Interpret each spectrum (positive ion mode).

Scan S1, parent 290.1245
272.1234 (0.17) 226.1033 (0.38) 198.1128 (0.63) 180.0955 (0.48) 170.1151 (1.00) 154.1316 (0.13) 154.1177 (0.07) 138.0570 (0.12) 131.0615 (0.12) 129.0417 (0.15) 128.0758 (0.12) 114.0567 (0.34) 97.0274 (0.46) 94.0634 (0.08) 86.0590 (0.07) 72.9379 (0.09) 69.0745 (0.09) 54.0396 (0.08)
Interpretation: Composition C12H20NO7+; not identified further. This scan alone may not settle the call. RT = 369 s

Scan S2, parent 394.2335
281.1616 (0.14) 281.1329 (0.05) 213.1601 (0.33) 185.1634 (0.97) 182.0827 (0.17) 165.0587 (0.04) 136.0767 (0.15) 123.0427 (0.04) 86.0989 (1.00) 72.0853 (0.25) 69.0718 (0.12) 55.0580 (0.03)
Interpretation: Composition C20H32N3O5+; not identified further. This scan alone may not settle the call. RT = 369 s

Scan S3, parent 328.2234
328.2256 (0.12)[C16H30N3O4+ precursor] 229.1566 (1.00)[C11H21N2O3+ (C5H9NO lost)] 215.1400 (0.04)[C10H19N2O3+] 197.1281 (0.06)[C10H17N2O2+] 183.1468 (0.03) 169.1312 (0.09) 72.0824 (0.08) 70.0670 (0.45) 55.0565 (0.03)
Interpretation: Ion formula probably C16H30N3O4+. This spectrum alone may not be enough to confirm it. (p = 0.75). RT = 371 s

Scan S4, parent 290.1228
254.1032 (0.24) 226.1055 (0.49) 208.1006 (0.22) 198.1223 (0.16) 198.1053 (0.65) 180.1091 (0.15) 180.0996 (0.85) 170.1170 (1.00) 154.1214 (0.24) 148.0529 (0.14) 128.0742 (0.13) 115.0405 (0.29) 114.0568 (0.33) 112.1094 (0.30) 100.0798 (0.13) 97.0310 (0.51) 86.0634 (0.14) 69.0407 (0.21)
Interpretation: Composition C12H20NO7+; not identified further. This scan alone may not settle the call. RT = 373 s

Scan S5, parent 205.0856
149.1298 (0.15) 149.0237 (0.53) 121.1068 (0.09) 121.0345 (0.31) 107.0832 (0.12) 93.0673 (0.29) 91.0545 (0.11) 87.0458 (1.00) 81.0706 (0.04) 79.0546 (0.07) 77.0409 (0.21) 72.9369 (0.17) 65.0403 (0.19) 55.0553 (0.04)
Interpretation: Ion formula probably C12H13O3+. This scan alone may not settle the call. Much of the strong signal is not assigned to this ion. RT = 373 s

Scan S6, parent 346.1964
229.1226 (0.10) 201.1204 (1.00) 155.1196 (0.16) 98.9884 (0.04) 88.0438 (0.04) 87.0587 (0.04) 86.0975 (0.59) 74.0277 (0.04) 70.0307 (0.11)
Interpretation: Ion formula probably C15H28N3O6+. This spectrum alone may not be enough to confirm it. RT = 374 s

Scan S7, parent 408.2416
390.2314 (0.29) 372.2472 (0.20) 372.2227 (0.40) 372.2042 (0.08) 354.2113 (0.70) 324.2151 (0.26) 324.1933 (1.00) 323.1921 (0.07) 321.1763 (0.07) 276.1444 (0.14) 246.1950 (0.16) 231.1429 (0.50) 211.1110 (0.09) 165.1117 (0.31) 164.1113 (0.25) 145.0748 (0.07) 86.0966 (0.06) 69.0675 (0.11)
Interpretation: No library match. Formula: undetermined. Mass differences fit H2O to 390.2314, 2 H2O to 372.2227, 3 H2O to 354.2113. By mass alone: 86.0966 C5H12N+. RT = 375 s

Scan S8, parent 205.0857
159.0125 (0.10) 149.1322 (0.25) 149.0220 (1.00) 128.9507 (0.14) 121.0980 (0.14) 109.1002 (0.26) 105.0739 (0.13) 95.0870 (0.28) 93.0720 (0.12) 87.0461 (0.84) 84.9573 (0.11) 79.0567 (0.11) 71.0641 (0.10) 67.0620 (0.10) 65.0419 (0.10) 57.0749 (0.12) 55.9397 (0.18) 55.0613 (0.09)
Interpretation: Ion formula probably C12H13O3+. This scan alone may not settle the call. Much of the strong signal is not assigned to this ion. RT = 375 s

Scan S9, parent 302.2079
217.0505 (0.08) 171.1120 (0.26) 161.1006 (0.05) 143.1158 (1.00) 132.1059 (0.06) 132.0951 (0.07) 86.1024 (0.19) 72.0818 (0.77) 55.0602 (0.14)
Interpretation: Ion formula probably C14H28N3O4+. This ion alone may not settle the call. Much of the strong signal is not assigned to this ion. RT = 376 s

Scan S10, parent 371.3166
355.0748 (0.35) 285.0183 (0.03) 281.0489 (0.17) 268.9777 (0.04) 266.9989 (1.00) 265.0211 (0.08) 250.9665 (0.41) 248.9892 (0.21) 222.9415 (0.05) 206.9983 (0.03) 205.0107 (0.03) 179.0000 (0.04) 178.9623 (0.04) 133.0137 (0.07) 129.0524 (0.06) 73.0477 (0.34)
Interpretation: Reads as siloxane background ion. (p = 0.95). RT = 376 s

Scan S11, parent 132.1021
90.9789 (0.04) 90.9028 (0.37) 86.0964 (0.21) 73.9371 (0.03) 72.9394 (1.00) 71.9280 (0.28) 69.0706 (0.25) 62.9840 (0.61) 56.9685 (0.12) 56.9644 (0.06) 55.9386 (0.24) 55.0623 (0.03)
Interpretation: Composition C6H14NO2+; not identified further. Much of the strong signal is not assigned to this ion. RT = 376 s

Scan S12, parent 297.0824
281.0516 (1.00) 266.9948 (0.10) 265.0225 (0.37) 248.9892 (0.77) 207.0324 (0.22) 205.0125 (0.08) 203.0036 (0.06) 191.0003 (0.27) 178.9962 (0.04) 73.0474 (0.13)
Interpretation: Reads as siloxane background ion. (p = 0.95). RT = 377 s

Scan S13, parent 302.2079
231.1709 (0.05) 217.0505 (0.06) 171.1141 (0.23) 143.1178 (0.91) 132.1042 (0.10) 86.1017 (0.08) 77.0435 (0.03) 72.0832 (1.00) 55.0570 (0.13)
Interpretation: Ion formula probably C14H28N3O4+. This ion alone may not settle the call. Much of the strong signal is not assigned to this ion. RT = 377 s

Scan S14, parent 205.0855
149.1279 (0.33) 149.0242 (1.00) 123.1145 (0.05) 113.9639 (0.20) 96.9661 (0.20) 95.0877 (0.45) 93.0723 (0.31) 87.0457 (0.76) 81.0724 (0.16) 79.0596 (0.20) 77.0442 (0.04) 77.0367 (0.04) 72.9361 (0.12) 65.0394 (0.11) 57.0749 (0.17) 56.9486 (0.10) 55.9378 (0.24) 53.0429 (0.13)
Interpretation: Ion formula probably C12H13O3+. Much of the strong signal is not assigned to this ion. RT = 377 s

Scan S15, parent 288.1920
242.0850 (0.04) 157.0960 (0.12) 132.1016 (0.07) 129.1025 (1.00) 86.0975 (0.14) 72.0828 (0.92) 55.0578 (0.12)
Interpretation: Ion formula probably C13H26N3O4+. This scan alone may not settle the call. RT = 378 s

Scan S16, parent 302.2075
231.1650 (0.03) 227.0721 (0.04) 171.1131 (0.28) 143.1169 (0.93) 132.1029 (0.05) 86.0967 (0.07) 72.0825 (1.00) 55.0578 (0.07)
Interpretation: Ion formula probably C14H28N3O4+. This ion alone may not settle the call. RT = 378 s

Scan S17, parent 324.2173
306.1758 (0.06) 288.1580 (0.06) 279.0905 (0.11) 211.1045 (0.33) 211.0951 (0.05) 149.0239 (1.00)[C8H5O3+] 57.0723 (0.07)
Interpretation: Ion C18H30NO4+, likely [M+NH4]+ of C18H26O4; structure open. Class: Benzene and substituted derivatives. (p = 0.79). RT = 378 s.
Possible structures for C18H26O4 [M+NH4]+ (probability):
  Dipentyl phthalate, CCCCCOC(=O)c1ccccc1C(=O)OCCCCC 30%
  Diisopentyl phthalate, CC(C)CCOC(=O)c1ccccc1C(=O)OCCC(C)C 5%
  Monoisodecyl phthalate, CC(C)CCCCCCCOC(=O)c1ccccc1C(=O)O 5%
  CCC(C)COC(=O)c1ccccc1C(=O)OCC(C)CC 4%
  not listed 56%

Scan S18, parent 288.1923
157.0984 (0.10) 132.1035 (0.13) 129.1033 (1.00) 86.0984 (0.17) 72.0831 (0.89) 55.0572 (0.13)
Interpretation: Ion formula probably C13H26N3O4+. This scan alone may not settle the call. Much of the strong signal is not assigned to this ion. RT = 379 s

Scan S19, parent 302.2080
231.1721 (0.10)[C11H23N2O3+ (C3H5NO lost)] 171.1123 (0.22)[C8H15N2O2+] 143.1170 (0.99)[C7H15N2O+] 132.0954 (0.07) 100.0739 (0.03) 86.0975 (0.10)[C5H12N+] 72.0824 (1.00) 55.0581 (0.10)
Interpretation: Ion formula probably C14H28N3O4+. This spectrum alone may not be enough to confirm it. (p = 0.75). RT = 379 s

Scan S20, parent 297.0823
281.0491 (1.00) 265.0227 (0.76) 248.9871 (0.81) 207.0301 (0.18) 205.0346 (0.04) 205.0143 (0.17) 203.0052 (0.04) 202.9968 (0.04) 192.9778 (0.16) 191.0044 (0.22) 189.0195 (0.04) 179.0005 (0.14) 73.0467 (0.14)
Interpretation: Reads as siloxane background ion. (p = 0.95). RT = 380 s

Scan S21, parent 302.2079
231.1729 (0.08) 171.1121 (0.25)[C8H15N2O2+] 143.1180 (0.93)[C7H15N2O+] 132.1021 (0.08)[C6H14NO2+] 86.0973 (0.08)[C5H12N+] 72.0822 (1.00) 55.0577 (0.14)
Interpretation: Ion C14H28N3O4+, likely [M+H]+ of C14H27N3O4; structure open. (p = 0.98). RT = 380 s.
Possible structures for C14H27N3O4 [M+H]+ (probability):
  Ala-Val-Ile, CCC(C)C(NC(=O)C(NC(=O)C(C)N)C(C)C)C(=O)O 17%
  Ala-Val-Leu, CC(C)CC(NC(=O)C(NC(=O)C(C)N)C(C)C)C(=O)O 12%
  not listed 71%

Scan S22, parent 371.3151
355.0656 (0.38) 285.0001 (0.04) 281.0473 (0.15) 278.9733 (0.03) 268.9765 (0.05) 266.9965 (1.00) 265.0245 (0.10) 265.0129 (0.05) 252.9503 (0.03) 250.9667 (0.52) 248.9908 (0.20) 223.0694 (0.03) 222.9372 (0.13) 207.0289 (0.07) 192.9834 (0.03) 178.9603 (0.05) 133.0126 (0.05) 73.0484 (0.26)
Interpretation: Reads as siloxane background ion. (p = 0.95). RT = 380 s

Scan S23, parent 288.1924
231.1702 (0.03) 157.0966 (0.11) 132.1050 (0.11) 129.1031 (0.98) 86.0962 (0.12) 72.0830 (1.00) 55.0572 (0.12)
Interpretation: Ion C13H26N3O4+, likely [M+H]+ of C13H25N3O4; structure open. Much of the strong signal is not assigned to this ion. RT = 381 s

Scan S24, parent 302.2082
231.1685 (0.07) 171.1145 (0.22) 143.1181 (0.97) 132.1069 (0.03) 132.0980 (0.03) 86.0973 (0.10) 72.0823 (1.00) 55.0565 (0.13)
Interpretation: Ion formula probably C14H28N3O4+. This spectrum alone may not be enough to confirm it. RT = 381 s

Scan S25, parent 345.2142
328.1782 (0.14) 282.1924 (0.14) 282.1740 (0.25) 246.1452 (0.67)[C10H20N3O4+ (C5H9NO lost)] 229.1205 (0.74)[C13H15N3O+•] 214.1190 (0.63)[C9H16N3O3+] 212.0915 (0.71)[C10H14NO4+] 200.1371 (0.23) 197.0928 (0.33)[C9H13N2O3+] 187.1083 (0.42)[C8H15N2O3+] 169.0990 (0.46) 166.0849 (0.69) 141.1030 (0.52)[C7H13N2O+] 110.0247 (0.23)[C5H4NO2+] 87.0560 (0.15)[C3H7N2O+] 86.0958 (0.17)[C5H12N+] 72.0824 (1.00) 55.0576 (0.15)
Interpretation: Composition C15H29N4O5+; not identified further. Class: Polypeptides. (p = 1.00). RT = 381 s

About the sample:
Source given for the study: vinegar
Mass spectrometer: Agilent 5977B,  TripleTOF5600
Material: commercial vinegar
Data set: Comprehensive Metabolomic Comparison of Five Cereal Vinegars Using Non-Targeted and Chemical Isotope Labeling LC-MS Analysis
